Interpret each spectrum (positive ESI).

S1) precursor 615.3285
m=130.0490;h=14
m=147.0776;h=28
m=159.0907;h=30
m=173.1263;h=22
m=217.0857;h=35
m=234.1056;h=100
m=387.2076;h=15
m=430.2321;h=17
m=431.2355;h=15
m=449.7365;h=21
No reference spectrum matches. Formula: undetermined. Small ions: 159.0907 C10H11N2+, 130.0490 C5H8NO3+. Commonly read as 159.0907 (tryptophan immonium), though other structures fit. tR 3.4 min.

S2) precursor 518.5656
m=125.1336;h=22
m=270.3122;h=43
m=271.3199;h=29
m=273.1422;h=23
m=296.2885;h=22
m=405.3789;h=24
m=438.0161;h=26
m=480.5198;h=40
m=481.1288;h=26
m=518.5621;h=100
Best ion formula, uncertain: C36H72N+. Much of the strong signal is not assigned to this ion. tR 12.9 min.

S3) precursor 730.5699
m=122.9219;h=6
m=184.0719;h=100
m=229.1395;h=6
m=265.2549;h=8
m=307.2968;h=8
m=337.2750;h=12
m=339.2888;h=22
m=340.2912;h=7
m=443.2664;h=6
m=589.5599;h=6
Best ion formula, uncertain: C41H81NO7P+. This scan alone may not settle the call. tR 6.5 min.
Assigned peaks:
- m/z 339.2888 C21H39O3+
- m/z 337.2750 C21H37O3+
- m/z 184.0719 C9H12O4+•

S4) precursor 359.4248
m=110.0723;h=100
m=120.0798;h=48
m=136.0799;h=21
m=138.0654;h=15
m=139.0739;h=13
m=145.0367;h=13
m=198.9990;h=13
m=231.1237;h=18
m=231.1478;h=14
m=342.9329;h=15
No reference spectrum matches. Formula: undetermined. Small ions: 138.0654 C6H8N3O+. tR 4.1 min.

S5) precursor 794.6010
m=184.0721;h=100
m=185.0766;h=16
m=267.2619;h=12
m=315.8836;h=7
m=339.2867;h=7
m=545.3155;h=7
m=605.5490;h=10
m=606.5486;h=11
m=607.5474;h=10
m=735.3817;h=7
Tentatively the lipid PC O-38:5 (C46H84NO7P, [M+H]+). This scan alone may not settle the call. tR 6.4 min.
Assigned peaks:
- m/z 607.5474 C42H71O2+
- m/z 605.5490 C39H73O4+
- m/z 339.2867 C21H39O3+
- m/z 184.0721 C5H15NO4P+

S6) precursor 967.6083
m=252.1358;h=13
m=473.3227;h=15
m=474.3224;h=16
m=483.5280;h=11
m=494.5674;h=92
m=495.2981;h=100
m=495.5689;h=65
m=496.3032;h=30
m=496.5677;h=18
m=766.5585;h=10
Composition C58H90NaO6P2+; not identified further. Another ion of the same compound would help confirm this. Much of the strong signal is not assigned to this ion. tR 9.0 min.

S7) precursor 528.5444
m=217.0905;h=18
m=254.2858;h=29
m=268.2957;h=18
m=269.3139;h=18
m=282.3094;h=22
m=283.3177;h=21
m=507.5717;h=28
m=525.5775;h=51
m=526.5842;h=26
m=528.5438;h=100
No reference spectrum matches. Formula: undetermined. tR 11.5 min.

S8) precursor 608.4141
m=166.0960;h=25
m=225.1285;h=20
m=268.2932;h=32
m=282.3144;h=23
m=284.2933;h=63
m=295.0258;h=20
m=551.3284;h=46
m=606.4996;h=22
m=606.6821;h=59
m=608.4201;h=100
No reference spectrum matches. Formula: undetermined. tR 10.4 min.

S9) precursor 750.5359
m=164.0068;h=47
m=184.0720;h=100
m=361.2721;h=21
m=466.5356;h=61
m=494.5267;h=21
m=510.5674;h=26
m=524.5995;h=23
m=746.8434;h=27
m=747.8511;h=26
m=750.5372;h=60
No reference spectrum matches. Formula: undetermined. tR 11.2 min.

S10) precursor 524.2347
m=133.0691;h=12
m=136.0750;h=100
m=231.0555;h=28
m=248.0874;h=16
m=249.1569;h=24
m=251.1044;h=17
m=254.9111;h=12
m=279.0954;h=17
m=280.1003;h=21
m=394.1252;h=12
Best ion formula, uncertain: C23H34N5O9+. tR 1.9 min.
Assigned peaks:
- m/z 394.1252 C17H20N3O8+
- m/z 251.1044 C15H13N3O+•
- m/z 248.0874 C8H14N3O6+
- m/z 136.0750 C8H10NO+
Structure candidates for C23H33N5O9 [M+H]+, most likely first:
- CC(C)CC(NC(=O)C(N)Cc1ccc(O)cc1)C(=O)NC(CC(=O)O)C(=O)NC(CC(N)=O)C(=O)O, p=20%
- CC(C)CC(N)C(=O)NC(Cc1ccc(O)cc1)C(=O)NC(CC(=O)O)C(=O)NC(CC(N)=O)C(=O)O (in silico), p=3%
- none of these, p=77%

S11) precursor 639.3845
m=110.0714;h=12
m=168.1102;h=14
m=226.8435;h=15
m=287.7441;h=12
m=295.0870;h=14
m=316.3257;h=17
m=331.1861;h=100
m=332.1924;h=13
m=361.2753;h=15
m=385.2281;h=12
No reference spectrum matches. Formula: undetermined. tR 6.0 min.

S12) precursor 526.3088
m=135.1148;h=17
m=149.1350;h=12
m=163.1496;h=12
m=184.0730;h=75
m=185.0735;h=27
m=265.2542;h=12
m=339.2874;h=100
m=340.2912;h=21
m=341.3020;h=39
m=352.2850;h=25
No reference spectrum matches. Formula: undetermined. tR 6.1 min.

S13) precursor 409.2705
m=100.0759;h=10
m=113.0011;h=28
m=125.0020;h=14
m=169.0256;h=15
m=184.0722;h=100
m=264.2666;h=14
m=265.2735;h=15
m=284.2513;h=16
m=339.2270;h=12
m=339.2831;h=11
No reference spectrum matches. Formula: undetermined. Small ions: 100.0759 C5H10NO+. tR 7.2 min.

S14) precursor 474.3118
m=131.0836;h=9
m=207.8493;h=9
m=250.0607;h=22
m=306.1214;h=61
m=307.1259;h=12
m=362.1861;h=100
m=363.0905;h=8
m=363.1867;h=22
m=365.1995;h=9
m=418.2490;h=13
Best ion formula, uncertain: C30H40N3O2+. tR 8.3 min.
Assigned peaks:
- m/z 418.2490 C26H32N3O2+
- m/z 362.1861 C22H24N3O2+
- m/z 306.1214 C18H16N3O2+
- m/z 250.0607 C14H8N3O2+

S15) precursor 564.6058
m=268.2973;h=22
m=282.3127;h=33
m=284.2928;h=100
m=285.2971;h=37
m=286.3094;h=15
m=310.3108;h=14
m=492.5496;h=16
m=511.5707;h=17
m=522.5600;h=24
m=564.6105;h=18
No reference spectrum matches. Formula: undetermined. Mass differences fit C3H6 to 522.5600. tR 10.4 min.

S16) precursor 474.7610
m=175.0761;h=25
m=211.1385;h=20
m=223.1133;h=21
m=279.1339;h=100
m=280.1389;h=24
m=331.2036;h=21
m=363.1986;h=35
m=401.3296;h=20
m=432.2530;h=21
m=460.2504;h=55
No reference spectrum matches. Formula: undetermined. tR 3.3 min.

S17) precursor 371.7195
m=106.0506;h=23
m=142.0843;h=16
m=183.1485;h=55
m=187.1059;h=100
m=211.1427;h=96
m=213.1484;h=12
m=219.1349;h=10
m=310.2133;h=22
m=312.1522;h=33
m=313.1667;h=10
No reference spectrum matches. Formula: undetermined. Small ions: 106.0506 C3H8NO3+. tR 3.5 min.

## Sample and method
Study organism: Pseudomonas aeruginosa group
Mass spectrometer: maXis
Run details: material: sputum (uncultured)
Title: WinCF pH Experiments
MassIVE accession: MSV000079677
